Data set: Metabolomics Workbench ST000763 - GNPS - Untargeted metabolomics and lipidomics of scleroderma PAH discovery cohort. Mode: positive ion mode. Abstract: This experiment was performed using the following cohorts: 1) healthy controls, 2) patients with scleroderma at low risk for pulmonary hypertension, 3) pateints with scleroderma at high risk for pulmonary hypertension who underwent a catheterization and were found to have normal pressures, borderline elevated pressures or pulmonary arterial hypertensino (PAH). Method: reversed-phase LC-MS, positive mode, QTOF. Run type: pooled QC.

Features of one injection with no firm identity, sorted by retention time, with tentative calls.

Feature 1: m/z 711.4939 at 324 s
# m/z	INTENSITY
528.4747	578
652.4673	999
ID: Ion formula probably C42H67N2O7+. Another ion of the same compound would help confirm this.
Peak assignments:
- m/z 652.4673 C41H64O6+•

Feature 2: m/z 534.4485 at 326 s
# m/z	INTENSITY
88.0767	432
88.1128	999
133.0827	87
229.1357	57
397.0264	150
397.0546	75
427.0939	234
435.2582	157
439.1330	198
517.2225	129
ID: Ion formula probably C33H60NO4+. A better scan would help confirm this.
Peak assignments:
- m/z 88.0767 C4H10NO+
- m/z 88.1128 C5H14N+

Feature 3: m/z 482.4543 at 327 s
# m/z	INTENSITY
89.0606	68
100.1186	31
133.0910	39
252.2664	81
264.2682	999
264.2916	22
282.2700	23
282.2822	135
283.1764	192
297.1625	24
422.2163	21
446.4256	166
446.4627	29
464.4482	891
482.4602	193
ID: Tentatively the lipid Cer 30:1;O2 (C30H59NO3, [M+H]+). A better scan would help confirm this.
Peak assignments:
- m/z 264.2682 C18H34N+
- m/z 464.4482 C30H58NO2+ (loss of H2O)
- m/z 482.4602 C30H60NO3+ precursor

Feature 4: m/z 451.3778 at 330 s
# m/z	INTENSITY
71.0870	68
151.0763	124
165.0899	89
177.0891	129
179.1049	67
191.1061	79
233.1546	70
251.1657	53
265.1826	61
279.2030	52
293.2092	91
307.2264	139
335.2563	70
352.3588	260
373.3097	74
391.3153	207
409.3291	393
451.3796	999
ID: Losses from the precursor: C3H6 to 409.3291. No confident formula. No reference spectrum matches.

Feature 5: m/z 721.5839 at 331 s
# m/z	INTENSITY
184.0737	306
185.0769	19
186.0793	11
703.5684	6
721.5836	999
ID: C39H82N2O7P+; most likely C39H81N2O7P as [M+H]+. No structure assigned.
Peak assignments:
- m/z 184.0737 C5H15NO4P+
- m/z 721.5836 C39H82N2O7P+ precursor

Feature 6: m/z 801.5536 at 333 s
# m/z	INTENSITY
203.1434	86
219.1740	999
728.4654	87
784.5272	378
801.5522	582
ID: Tentatively Irganox 3114, CC(C)(C)c1cc(Cn2c(=O)n(Cc3cc(C(C)(C)C)c(O)c(C(C)(C)C)c3)c(=O)n(Cc3cc(C(C)(C)C)c(O)c(C(C)(C)C)c3)c2=O)cc(C(C)(C)C)c1O (C48H69N3O6, [M+NH4]+). Class: Benzene and substituted derivatives.
Chance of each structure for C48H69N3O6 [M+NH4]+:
- Irganox 3114, CC(C)(C)c1cc(Cn2c(=O)n(Cc3cc(C(C)(C)C)c(O)c(C(C)(C)C)c3)c(=O)n(Cc3cc(C(C)(C)C)c(O)c(C(C)(C)C)c3)c2=O)cc(C(C)(C)C)c1O, p=0.66
- other, p=0.34
Peak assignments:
- m/z 203.1434 C14H19O+
- m/z 219.1740 C15H23O+
- m/z 728.4654 C44H62N3O6+ (loss of C4H11N)
- m/z 784.5272 C48H70N3O6+ (loss of NH3)
- m/z 801.5522 C48H73N4O6+ precursor

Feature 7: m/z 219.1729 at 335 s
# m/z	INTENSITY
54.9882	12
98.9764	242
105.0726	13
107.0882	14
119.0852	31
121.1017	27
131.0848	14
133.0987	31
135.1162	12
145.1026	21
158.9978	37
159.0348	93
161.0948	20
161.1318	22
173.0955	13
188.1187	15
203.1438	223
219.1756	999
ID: Composition C15H23O+; not identified further.

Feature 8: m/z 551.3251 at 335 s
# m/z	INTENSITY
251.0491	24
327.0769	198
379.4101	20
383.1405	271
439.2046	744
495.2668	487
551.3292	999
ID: Tentatively bis(2,4-ditert-butylphenyl) phenyl phosphate, CC(C)(C)c1ccc(OP(=O)(Oc2ccccc2)Oc2ccc(C(C)(C)C)cc2C(C)(C)C)c(C(C)(C)C)c1 (C34H47O4P, [M+H]+). Class: Organic phosphoric acids and derivatives.
Chance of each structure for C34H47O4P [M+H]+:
- bis(2,4-ditert-butylphenyl) phenyl phosphate, CC(C)(C)c1ccc(OP(=O)(Oc2ccccc2)Oc2ccc(C(C)(C)C)cc2C(C)(C)C)c(C(C)(C)C)c1, p=0.55
- other, p=0.45
Peak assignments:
- m/z 327.0769 C18H16O4P+
- m/z 383.1405 C22H24O4P+
- m/z 439.2046 C26H32O4P+
- m/z 495.2668 C30H40O4P+ (loss of C4H8)
- m/z 551.3292 C34H48O4P+ precursor

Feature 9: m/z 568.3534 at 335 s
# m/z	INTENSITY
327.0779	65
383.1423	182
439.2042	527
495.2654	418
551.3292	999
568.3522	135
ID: C34H51NO4P+; most likely C34H47O4P as [M+NH4]+. No structure assigned.
Chance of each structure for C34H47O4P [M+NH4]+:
- bis(2,4-ditert-butylphenyl) phenyl phosphate, CC(C)(C)c1ccc(OP(=O)(Oc2ccccc2)Oc2ccc(C(C)(C)C)cc2C(C)(C)C)c(C(C)(C)C)c1, p=0.22
- CC(C)(C)c1ccc(OP(=O)(Oc2ccc(C(C)(C)C)cc2)Oc2ccc(C(C)(C)C)cc2C(C)(C)C)cc1 (in silico), p=0.12
- other, p=0.66
Peak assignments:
- m/z 327.0779 C18H16O4P+
- m/z 383.1423 C22H24O4P+
- m/z 439.2042 C26H32O4P+
- m/z 495.2654 C30H40O4P+ (loss of C4H11N)
- m/z 551.3292 C34H48O4P+ (loss of NH3)
- m/z 568.3522 C34H51NO4P+ precursor

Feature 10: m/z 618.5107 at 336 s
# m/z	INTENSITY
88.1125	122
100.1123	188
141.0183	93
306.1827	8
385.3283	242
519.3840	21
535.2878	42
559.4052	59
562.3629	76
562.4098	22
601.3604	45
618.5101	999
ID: Low-mass fragments fit 100.1123 C6H14N+, 88.1125 C5H14N+. No confident formula. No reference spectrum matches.

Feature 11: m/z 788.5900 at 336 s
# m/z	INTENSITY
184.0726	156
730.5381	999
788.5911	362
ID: Ion formula probably C42H83N3O8P+.
Chance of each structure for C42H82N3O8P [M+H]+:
- CCCCCCCCCCCCCCCC(=O)OCC(COP(=O)([O-])OCC[N+](C)(C)C)OC(=O)CCCCCCCCCCCCC1(CCCC)N=N1, p=0.14
- CCCCCCCCCCCCCCCCCC(=O)OCC(COP(=O)([O-])OCC[N+](C)(C)C)OC(=O)CCCCCCCCCCC1(CCCC)N=N1, p=0.05
- CCCCCCCCCCCCCCCCCC(=O)OCC(COP(=O)([O-])OCC[N+](C)(C)C)OC(=O)CCCCC1(CCCCCCCCCC)N=N1, p=0.03
- other, p=0.78
Peak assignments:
- m/z 730.5381 C40H77NO8P+ (loss of C2H6N2)
- m/z 788.5911 C42H83N3O8P+ precursor

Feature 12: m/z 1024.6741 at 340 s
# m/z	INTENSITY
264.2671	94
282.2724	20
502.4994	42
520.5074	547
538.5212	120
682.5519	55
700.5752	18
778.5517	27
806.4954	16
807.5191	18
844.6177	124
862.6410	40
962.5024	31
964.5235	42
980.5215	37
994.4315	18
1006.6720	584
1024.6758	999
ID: Tentatively iGb3Cer d18:1/16:0, CCCCCCCCCCCCCC=CC(O)C(COC1OC(CO)C(OC2OC(CO)C(O)C(OC3OC(CO)C(O)C(O)C3O)C2O)C(O)C1O)NC(=O)CCCCCCCCCCCCCCC or a related isomer (C52H97NO18, [M+H]+). Class: Sphingolipids.
Chance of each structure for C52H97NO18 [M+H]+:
- CCCCCCCCCCCCCC=CC(O)C(COC1OC(CO)C(OC2OC(CO)C(OC3OC(CO)C(O)C(O)C3O)C(O)C2O)C(O)C1O)NC(=O)CCCCCCCCCCCCCCC, p=0.27
- iGb3Cer d18:1/16:0, CCCCCCCCCCCCCC=CC(O)C(COC1OC(CO)C(OC2OC(CO)C(O)C(OC3OC(CO)C(O)C(O)C3O)C2O)C(O)C1O)NC(=O)CCCCCCCCCCCCCCC, p=0.07
- CCCCCCCCCCCCCC=CC(O)C(COC1OC(COC2OC(COC3OC(CO)C(O)C(O)C3O)C(O)C(O)C2O)C(O)C(O)C1O)NC(=O)CCCCCCCCCCCCCCC, p=0.04
- other, p=0.62
Peak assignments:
- m/z 264.2671 C18H34N+
- m/z 502.4994 C34H64NO+
- m/z 844.6177 C46H86NO12+
- m/z 862.6410 C50H88NO10+
- m/z 1006.6720 C52H96NO17+ (loss of H2O)
- m/z 1024.6758 C52H98NO18+ precursor

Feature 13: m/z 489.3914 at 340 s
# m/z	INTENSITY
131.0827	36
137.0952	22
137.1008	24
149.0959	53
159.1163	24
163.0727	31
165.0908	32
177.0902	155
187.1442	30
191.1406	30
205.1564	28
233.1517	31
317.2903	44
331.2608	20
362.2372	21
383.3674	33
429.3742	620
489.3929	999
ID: Composition C31H53O4+; not identified further. A better scan would help confirm this.
Peak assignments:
- m/z 149.0959 C10H13O+
- m/z 165.0908 C10H13O2+
- m/z 177.0902 C11H13O2+
- m/z 383.3674 C28H47+
- m/z 429.3742 C29H49O2+ (loss of C2H4O2)
- m/z 489.3929 C31H53O4+ precursor

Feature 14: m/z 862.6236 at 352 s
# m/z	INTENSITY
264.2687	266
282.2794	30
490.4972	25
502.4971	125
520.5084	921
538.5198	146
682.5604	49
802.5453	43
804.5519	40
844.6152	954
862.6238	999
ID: Tentatively the lipid Hex2Cer 34:1;O2 (C46H87NO13, [M+H]+).
Peak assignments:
- m/z 264.2687 C18H34N+
- m/z 502.4971 C34H64NO+
- m/z 520.5084 C34H66NO2+
- m/z 538.5198 C34H68NO3+
- m/z 682.5604 C40H76NO7+
- m/z 804.5519 C42H78NO13+ (loss of C4H10)
- m/z 844.6152 C46H86NO12+ (loss of H2O)
- m/z 862.6238 C46H88NO13+ precursor

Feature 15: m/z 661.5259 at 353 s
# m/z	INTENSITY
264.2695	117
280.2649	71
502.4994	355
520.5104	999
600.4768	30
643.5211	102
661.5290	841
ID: Probably PE-Cer 34:1;O2, C36H73N2O6P, as [M+H]+.
Peak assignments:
- m/z 264.2695 C18H34N+
- m/z 280.2649 C18H34NO+
- m/z 502.4994 C34H64NO+
- m/z 520.5104 C34H66NO2+
- m/z 643.5211 C36H72N2O5P+ (loss of H2O)
- m/z 661.5290 C36H74N2O6P+ precursor

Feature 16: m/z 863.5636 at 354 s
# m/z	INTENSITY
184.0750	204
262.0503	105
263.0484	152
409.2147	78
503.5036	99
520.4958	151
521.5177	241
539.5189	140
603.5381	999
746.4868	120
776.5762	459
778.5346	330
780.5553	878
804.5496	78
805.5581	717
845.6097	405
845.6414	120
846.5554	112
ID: C45H84O13P+; most likely C45H83O13P as [M+H]+. No structure assigned.
Peak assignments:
- m/z 539.5189 C38H67O+
- m/z 603.5381 C39H71O4+
- m/z 746.4868 C43H71O8P+•
- m/z 805.5581 C43H82O11P+ (loss of C2H2O2)

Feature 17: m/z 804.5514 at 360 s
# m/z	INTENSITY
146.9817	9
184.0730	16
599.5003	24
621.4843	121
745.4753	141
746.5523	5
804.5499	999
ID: C44H80NNaO8P+; most likely C44H80NO8P as [M+Na]+. No structure assigned. Class: Glycerophospholipids.
Peak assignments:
- m/z 146.9817 C2H5NaO4P+
- m/z 745.4753 C41H71NaO8P+ (loss of C3H9N)
- m/z 804.5499 C44H80NNaO8P+ precursor

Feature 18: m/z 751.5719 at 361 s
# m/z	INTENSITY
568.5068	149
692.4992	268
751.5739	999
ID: [M+Na]+ of SM 36:2;O2, C41H81N2O6P.
Peak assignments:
- m/z 692.4992 C38H72NNaO6P+ (loss of C3H9N)
- m/z 751.5739 C41H81N2NaO6P+ precursor

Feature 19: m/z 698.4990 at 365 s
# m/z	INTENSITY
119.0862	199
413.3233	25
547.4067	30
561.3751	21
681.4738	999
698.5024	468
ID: Ion formula probably C42H68NO7+.
Chance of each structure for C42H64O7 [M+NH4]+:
- CCCCCCCCCCCCCCCCCC(=O)OCC(O)C1OC(c2ccc(C)c(C)c2)OC2COC(c3ccc(C)c(C)c3)OC21, p=0.14
- other, p=0.86
Peak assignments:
- m/z 119.0862 C9H11+
- m/z 681.4738 C42H65O7+ (loss of NH3)
- m/z 698.5024 C42H68NO7+ precursor

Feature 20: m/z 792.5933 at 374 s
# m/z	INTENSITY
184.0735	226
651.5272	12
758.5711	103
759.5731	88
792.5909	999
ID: Ion formula probably C46H83NO7P+. A better scan would help confirm this.
Peak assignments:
- m/z 184.0735 C5H15NO4P+
- m/z 792.5909 C46H83NO7P+ precursor

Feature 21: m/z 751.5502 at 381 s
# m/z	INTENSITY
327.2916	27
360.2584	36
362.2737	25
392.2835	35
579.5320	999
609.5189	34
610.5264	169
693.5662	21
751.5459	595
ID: Ion formula probably C40H80O10P+.
Peak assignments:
- m/z 579.5320 C37H71O4+
- m/z 751.5459 C40H80O10P+ precursor

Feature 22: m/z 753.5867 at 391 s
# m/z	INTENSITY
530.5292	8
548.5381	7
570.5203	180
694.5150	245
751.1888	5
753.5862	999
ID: Probably SM 36:1;O2, C41H83N2O6P, as [M+Na]+.
Peak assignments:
- m/z 694.5150 C38H74NNaO6P+ (loss of C3H9N)
- m/z 753.5862 C41H83N2NaO6P+ precursor

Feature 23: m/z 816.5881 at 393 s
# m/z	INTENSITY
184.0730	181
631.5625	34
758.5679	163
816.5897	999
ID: C48H83NO7P+; most likely C48H82NO7P as [M+H]+. No structure assigned. Class: Glycerophospholipids. A better scan would help confirm this.
Peak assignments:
- m/z 184.0730 C5H15NO4P+
- m/z 631.5625 C41H75O4+
- m/z 816.5897 C48H83NO7P+ precursor

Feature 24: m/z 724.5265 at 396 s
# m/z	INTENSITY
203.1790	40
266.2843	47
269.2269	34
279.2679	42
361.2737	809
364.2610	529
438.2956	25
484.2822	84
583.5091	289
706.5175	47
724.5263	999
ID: Tentatively the lipid PE O-36:5 (C41H74NO7P, [M+H]+).
Peak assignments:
- m/z 203.1790 C15H23+
- m/z 266.2843 C18H36N+
- m/z 269.2269 C20H29+
- m/z 279.2679 C19H35O+
- m/z 361.2737 C23H37O3+
- m/z 484.2822 C25H43NO6P+
- m/z 583.5091 C39H67O3+
- m/z 706.5175 C41H73NO6P+ (loss of H2O)
- m/z 724.5263 C41H75NO7P+ precursor

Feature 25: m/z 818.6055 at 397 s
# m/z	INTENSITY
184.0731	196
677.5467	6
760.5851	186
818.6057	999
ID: Tentatively the lipid PC O-40:7 (C48H84NO7P, [M+H]+).
Peak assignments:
- m/z 184.0731 C5H15NO4P+
- m/z 818.6057 C48H85NO7P+ precursor
